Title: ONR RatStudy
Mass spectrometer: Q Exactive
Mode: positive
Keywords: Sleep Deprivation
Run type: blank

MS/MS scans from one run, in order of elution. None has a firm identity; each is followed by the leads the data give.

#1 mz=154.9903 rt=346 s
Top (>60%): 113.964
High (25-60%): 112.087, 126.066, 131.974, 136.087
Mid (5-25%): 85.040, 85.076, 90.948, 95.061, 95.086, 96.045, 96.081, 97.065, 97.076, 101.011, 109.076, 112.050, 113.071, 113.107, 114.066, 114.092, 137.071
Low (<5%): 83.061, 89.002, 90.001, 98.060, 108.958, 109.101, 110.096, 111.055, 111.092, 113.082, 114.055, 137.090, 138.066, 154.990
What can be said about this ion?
Reads as iron adduct ion (FeC4H7N2O+). This scan alone may not settle the call. (p = 0.94)

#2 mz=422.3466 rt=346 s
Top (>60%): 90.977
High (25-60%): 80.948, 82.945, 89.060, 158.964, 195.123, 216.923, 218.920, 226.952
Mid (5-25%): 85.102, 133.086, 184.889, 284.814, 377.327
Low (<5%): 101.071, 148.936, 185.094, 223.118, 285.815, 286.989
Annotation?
The ion is C22H48NO6+. This scan alone may not settle the call. Much of the strong signal is not assigned to this ion.

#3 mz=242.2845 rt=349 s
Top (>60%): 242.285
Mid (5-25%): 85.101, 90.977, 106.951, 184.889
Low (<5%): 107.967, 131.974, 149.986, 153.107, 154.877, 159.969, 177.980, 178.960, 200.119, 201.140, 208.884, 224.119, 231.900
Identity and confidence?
The ion is C16H36N+.
